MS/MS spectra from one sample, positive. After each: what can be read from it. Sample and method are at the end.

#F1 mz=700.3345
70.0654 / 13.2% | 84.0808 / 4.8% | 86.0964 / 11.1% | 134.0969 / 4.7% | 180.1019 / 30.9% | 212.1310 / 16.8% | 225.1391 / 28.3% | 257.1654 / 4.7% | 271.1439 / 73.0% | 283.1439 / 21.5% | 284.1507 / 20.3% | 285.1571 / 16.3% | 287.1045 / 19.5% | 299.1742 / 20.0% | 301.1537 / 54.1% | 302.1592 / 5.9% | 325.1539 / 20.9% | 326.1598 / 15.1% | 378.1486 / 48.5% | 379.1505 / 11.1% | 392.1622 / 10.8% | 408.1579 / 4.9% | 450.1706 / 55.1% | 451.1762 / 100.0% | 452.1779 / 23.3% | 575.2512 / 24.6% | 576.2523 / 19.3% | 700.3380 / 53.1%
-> Fragments with one fitting formula: 86.0964 C5H12N+, 70.0654 C4H8N+. tR 190 s.

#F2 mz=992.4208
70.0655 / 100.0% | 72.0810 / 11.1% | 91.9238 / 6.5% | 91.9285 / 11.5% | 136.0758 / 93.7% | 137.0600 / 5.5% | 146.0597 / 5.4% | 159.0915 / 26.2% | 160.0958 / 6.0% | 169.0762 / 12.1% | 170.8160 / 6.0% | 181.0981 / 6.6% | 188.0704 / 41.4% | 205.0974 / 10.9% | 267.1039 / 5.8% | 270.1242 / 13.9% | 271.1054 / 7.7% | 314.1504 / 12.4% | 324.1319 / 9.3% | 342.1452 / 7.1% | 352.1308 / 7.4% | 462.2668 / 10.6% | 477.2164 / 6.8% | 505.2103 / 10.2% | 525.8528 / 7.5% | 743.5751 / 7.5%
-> [M+H]+ of C50H57N9O13; probably Legumenin, CC(C)C1NC(=O)C2NC(=O)C(Cc3ccc(O)cc3)NC(=O)C3CCCN3C(=O)C3CC(Oc4ccc(cc4)CC(NC1=O)C(=O)NC(C(C)O)C(=O)NC(C(=O)O)Cc1cn2c2ccccc12)C(=O)N3 or a near isomer. Estimated probability 0.90. tR 190 s.
Possible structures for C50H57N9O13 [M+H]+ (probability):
Legumenin, CC(C)C1NC(=O)C2NC(=O)C(Cc3ccc(O)cc3)NC(=O)C3CCCN3C(=O)C3CC(Oc4ccc(cc4)CC(NC1=O)C(=O)NC(C(C)O)C(=O)NC(C(=O)O)Cc1cn2c2ccccc12)C(=O)N3, p=38%
not listed, p=62%
Assigned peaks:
70.0655: C4H8N+
72.0810: C4H10N+
136.0758: C8H10NO+
137.0600: C8H9O2+
146.0597: C9H8NO+
159.0915: C10H11N2+
169.0762: C11H9N2+
181.0981: C9H13N2O2+
188.0704: C11H10NO2+
205.0974: C11H13N2O2+
267.1039: C6H15N6O6+
270.1242: C15H16N3O2+
314.1504: C17H20N3O3+

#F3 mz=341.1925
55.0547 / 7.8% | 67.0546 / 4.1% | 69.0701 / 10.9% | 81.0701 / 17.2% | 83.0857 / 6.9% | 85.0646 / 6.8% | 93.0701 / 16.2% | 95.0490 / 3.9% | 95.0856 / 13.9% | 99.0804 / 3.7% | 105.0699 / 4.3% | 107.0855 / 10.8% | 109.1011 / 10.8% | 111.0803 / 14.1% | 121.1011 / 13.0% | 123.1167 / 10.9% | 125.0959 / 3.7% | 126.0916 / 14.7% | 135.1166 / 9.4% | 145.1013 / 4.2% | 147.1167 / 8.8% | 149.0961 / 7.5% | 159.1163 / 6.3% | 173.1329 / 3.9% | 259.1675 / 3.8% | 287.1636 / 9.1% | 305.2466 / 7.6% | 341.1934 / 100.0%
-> Ranked ion formulas (unconfirmed): C13H29N2O8+ (91% of fragment height). Top candidate: [M+H]+ of C13H28N2O8. Assuming C13H29N2O8+: peaks explained: 159.1163 C12H15+, 149.0961 C10H13O+, 147.1167 C11H15+, 145.1013 C11H13+, 135.1166 C10H15+, 126.0916 C7H12NO+, 125.0959 C8H13O+, 123.1167 C9H15+, 111.0803 C7H11O+, 109.1011 C8H13+, 107.0855 C8H11+, 105.0699 C8H9+, 99.0804 C6H11O+, 95.0856 C7H11+, 95.0490 C6H7O+, 93.0701 C7H9+, 85.0646 C5H9O+, 83.0857 C6H11+, 81.0701 C6H9+, 69.0701 C5H9+, 67.0546 C5H7+, 55.0547 C4H7+. tR 191 s.

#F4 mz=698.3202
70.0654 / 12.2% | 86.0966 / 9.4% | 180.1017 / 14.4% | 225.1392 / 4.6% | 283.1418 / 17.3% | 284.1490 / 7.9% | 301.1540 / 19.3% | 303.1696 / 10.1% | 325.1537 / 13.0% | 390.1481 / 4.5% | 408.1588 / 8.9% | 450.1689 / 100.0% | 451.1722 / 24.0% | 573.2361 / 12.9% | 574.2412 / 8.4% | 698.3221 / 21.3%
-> Ion C35H48N5O8S+, likely [M+H]+ of C35H47N5O8S; structure open. Likely class: Tetrapyrroles and derivatives. Estimated probability 0.83. tR 191 s.
Assigned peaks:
70.0654: C4H8N+
86.0966: C5H12N+
180.1017: C10H14NO2+
303.1696: C17H23N2O3+
390.1481: C19H24N3O4S+
408.1588: C19H26N3O5S+
573.2361: C28H37N4O7S+
574.2412: C33H36NO8+
698.3221: C35H48N5O8S+ (precursor)

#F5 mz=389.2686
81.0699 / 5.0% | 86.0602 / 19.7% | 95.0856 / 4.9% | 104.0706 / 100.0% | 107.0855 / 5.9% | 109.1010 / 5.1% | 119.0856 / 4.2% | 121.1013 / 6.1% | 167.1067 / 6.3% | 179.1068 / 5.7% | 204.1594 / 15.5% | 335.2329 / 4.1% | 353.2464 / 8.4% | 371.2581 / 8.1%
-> Ion formula C24H37O4+; adduct and structure open. This scan alone may not settle the call. Much of the strong signal is not assigned to this ion. tR 193 s.

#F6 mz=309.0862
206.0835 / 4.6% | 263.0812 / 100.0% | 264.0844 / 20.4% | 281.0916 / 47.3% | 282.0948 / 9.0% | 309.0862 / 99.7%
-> Likely Flazin, O=C(O)c1cc2c([nH]c3ccccc32)c(-c2ccc(CO)o2)n1 (C17H12N2O4, [M+H]+). Estimated probability 0.75. tR 194 s.
Possible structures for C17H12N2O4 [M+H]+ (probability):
Flazin, O=C(O)c1cc2c([nH]c3ccccc32)c(-c2ccc(CO)o2)n1, p=75%
not listed, p=25%
Assigned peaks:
263.0812: C16H11N2O2+ (loss of CH2O2)
281.0916: C16H13N2O3+ (loss of CO)
309.0862: C17H13N2O4+ (precursor)

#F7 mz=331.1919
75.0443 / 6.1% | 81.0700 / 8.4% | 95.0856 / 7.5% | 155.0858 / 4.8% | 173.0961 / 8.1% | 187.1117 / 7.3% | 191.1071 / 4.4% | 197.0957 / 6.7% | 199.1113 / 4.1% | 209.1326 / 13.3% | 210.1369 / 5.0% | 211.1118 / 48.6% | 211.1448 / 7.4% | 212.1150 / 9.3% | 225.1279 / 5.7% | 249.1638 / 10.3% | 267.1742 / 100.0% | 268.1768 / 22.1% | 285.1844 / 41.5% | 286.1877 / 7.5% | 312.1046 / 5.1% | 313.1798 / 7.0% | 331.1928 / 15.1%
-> Tentatively 15-Hydroxy-7-oxodehydroabietic acid, CC(C)(O)c1ccc2c(c1)C(=O)CC1C(C)(C(=O)O)CCCC21C or a related isomer (C20H26O4, [M+H]+). Likely class: Prenol lipids. Estimated probability 0.67. tR 196 s.
Possible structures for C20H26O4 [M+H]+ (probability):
15-Hydroxy-7-oxodehydroabietic acid, CC(C)(O)c1ccc2c(c1)C(=O)CC1C(C)(C(=O)O)CCCC21C, p=24%
C=C(CO)c1ccc2c(c1)C(O)CC1C(C)(C(=O)O)CCCC21C, p=12%
not listed, p=64%
Assigned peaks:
75.0443: C3H7O2+
81.0700: C6H9+
95.0856: C7H11+
155.0858: C12H11+
173.0961: C12H13O+
187.1117: C13H15O+
191.1071: C12H15O2+
197.0957: C14H13O+
199.1113: C14H15O+
209.1326: C16H17+
211.1118: C15H15O+
225.1279: C16H17O+
249.1638: C19H21+ (loss of CH6O4)
267.1742: C19H23O+ (loss of CH2O2 + H2O)
285.1844: C19H25O2+ (loss of CH2O2)
313.1798: C20H25O3+ (loss of H2O)
331.1928: C20H27O4+ (precursor)

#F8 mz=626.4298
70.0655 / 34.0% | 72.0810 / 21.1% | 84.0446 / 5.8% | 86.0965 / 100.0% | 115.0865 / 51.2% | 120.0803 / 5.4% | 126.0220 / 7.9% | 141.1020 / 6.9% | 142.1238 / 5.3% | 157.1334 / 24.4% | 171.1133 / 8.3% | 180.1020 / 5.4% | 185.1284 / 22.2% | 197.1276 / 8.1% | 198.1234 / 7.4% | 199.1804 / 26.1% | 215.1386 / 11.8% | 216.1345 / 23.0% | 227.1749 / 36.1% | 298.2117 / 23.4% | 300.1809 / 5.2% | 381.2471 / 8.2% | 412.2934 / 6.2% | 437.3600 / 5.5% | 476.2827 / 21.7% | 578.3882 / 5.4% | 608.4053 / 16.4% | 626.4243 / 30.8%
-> Fragments with one fitting formula: 120.0803 C8H10N+, 115.0865 C5H11N2O+, 86.0965 C5H12N+, 84.0446 C4H6NO+, 72.0810 C4H10N+, 70.0655 C4H8N+. Possible markers: 86.0965 (leucine or isoleucine immonium), 70.0655 (proline immonium). tR 198 s.

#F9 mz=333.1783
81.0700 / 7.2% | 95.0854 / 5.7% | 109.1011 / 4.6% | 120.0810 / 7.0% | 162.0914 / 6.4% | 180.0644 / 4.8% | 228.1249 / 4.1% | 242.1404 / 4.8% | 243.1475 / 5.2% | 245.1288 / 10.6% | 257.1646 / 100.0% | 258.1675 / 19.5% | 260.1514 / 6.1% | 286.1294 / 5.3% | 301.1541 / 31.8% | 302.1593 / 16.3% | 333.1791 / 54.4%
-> Ion C18H25N2O4+, likely [M+H]+ of C18H24N2O4; structure open. This scan alone may not settle the call. Estimated probability 0.70. tR 200 s.
Assigned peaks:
81.0700: C6H9+
95.0854: C7H11+
109.1011: C8H13+
120.0810: C8H10N+
162.0914: C10H12NO+
245.1288: C14H17N2O2+ (loss of C4H8O2)
257.1646: C16H21N2O+ (loss of C2H4O3)
301.1541: C17H21N2O3+ (loss of CH4O)
333.1791: C18H25N2O4+ (precursor)

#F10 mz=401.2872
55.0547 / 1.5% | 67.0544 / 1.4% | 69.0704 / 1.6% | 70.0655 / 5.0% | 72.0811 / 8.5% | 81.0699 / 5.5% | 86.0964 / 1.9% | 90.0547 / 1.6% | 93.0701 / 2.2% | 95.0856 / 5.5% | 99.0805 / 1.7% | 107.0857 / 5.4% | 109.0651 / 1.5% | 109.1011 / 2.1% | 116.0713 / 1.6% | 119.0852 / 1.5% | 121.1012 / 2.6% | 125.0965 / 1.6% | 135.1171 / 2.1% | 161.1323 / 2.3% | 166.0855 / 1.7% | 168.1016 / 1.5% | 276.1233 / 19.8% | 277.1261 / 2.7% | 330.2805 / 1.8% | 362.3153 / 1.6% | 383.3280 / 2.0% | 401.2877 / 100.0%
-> Fragments with one fitting formula: 161.1323 C12H17+, 135.1171 C10H15+, 125.0965 C8H13O+, 119.0852 C9H11+, 116.0713 C5H10NO2+, 109.1011 C8H13+, 109.0651 C7H9O+, 107.0857 C8H11+, 95.0856 C7H11+, 93.0701 C7H9+, 90.0547 C3H8NO2+, 86.0964 C5H12N+, 81.0699 C6H9+, 72.0811 C4H10N+, 70.0655 C4H8N+, 69.0704 C5H9+, 67.0544 C5H7+, 55.0547 C4H7+. Possible markers: 70.0655 (proline immonium). tR 200 s.

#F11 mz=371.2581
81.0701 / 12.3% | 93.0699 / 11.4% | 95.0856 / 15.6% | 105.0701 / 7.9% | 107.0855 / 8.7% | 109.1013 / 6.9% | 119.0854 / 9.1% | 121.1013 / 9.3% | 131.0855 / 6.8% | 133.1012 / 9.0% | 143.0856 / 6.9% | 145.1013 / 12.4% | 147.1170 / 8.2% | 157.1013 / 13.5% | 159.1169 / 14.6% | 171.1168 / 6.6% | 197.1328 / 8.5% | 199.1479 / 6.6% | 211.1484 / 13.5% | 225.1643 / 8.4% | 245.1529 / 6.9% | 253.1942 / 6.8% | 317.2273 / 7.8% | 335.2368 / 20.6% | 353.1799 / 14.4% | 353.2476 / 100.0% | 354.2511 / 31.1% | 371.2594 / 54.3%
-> Ion C24H35O3+, likely [M+H-2H2O]+ of C24H38O5; structure open. Likely class: Steroids and steroid derivatives. Estimated probability 0.79. tR 202 s.
Possible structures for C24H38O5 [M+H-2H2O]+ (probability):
CC(CCC(=O)O)C1CCC2C3C(=CC(O)C12C)C1(C)CCC(O)CC1CC3O, p=12%
CC(CCC(=O)O)C1CCC2C3C(=O)C(O)C4CC(O)CCC4(C)C3CCC12C, p=10%
CC(CCC(=O)O)C1CCC2C3C(O)C=C4CC(O)CCC4(C)C3C(O)CC12C, p=3%
not listed, p=75%
Assigned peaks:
81.0701: C6H9+
93.0699: C7H9+
95.0856: C7H11+
105.0701: C8H9+
107.0855: C8H11+
109.1013: C8H13+
119.0854: C9H11+
131.0855: C10H11+
133.1012: C10H13+
143.0856: C11H11+
145.1013: C11H13+
147.1170: C11H15+
157.1013: C12H13+
159.1169: C12H15+
171.1168: C13H15+
197.1328: C15H17+
199.1479: C15H19+
211.1484: C16H19+
225.1643: C17H21+
245.1529: C16H21O2+
253.1942: C19H25+
317.2273: C24H29+ (loss of 3 H2O)
335.2368: C24H31O+ (loss of 2 H2O)
353.2476: C24H33O2+ (loss of H2O)
371.2594: C24H35O3+ (precursor)

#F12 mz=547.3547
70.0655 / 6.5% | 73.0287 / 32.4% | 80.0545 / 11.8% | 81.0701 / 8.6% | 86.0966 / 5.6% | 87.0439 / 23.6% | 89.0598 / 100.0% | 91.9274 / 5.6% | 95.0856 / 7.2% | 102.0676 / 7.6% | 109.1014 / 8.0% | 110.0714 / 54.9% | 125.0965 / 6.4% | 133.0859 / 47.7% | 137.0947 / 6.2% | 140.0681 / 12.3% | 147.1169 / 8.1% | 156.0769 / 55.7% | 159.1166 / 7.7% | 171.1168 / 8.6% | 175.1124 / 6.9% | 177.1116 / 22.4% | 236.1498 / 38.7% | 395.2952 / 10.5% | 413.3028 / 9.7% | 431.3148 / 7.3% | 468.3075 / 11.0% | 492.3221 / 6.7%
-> Fragments with one fitting formula: 171.1168 C13H15+, 159.1166 C12H15+, 147.1169 C11H15+, 125.0965 C8H13O+, 109.1014 C8H13+, 95.0856 C7H11+, 89.0598 C4H9O2+, 87.0439 C4H7O2+, 86.0966 C5H12N+, 81.0701 C6H9+, 73.0287 C3H5O2+, 70.0655 C4H8N+. Possible markers: 89.0598 (polyethylene glycol unit). tR 202 s.

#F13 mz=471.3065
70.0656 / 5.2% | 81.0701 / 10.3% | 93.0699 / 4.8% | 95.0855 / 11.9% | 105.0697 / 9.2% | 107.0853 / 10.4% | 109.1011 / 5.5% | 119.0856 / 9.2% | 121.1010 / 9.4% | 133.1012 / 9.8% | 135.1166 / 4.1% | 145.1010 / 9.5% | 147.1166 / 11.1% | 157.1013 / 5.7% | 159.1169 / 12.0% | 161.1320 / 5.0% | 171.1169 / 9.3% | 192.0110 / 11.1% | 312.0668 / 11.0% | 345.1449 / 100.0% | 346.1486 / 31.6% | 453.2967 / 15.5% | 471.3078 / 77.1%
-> Tentative composition C27H44NaO5+. This ion alone may not settle the call. Much of the strong signal is not assigned to this ion. tR 203 s.

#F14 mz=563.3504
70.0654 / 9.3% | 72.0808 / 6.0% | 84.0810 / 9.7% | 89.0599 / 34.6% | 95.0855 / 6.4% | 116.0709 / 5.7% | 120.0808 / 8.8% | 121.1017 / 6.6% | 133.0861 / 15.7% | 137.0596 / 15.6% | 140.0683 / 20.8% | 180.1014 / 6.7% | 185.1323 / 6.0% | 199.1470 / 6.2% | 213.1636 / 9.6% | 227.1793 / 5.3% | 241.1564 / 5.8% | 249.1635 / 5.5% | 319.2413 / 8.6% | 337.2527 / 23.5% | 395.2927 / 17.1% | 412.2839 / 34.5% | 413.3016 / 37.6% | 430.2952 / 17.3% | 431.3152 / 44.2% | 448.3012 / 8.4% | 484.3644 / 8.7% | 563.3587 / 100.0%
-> Fragments with one fitting formula: 120.0808 C8H10N+, 116.0709 C5H10NO2+, 95.0855 C7H11+, 89.0599 C4H9O2+, 84.0810 C5H10N+, 72.0808 C4H10N+, 70.0654 C4H8N+. Possible markers: 120.0808 (phenylalanine immonium), 89.0599 (polyethylene glycol unit), 84.0810 (lysine or pipecolate immonium). tR 204 s.

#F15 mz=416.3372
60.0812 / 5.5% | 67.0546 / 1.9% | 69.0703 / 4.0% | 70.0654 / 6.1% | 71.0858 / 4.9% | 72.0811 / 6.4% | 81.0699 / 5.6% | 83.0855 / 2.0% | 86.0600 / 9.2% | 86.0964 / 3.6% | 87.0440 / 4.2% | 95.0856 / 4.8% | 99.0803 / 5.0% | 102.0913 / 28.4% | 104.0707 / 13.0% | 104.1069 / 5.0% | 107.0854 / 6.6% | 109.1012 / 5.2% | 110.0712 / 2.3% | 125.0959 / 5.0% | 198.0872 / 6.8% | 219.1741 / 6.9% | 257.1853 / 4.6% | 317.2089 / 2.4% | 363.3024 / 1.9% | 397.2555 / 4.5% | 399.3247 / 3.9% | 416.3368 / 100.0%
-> Tentative composition C23H46NO5+. This spectrum alone may not be enough to confirm it. Estimated probability 0.60. tR 204 s.
Assigned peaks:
67.0546: C5H7+
69.0703: C5H9+
71.0858: C5H11+
81.0699: C6H9+
83.0855: C6H11+
87.0440: C4H7O2+
95.0856: C7H11+
99.0803: C6H11O+
107.0854: C8H11+
109.1012: C8H13+
125.0959: C8H13O+
219.1741: C15H23O+
416.3368: C23H46NO5+ (precursor)

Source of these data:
Source: Mus musculus
MS platform: Q Exactive
Preparation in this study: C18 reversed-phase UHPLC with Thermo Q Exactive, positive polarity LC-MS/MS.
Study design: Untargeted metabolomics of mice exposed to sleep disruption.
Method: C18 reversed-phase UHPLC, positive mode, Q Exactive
Strain: C57BL/6N
Treatment: sleep disruption (group not specified)
Study: ONR MouseStudy
MassIVE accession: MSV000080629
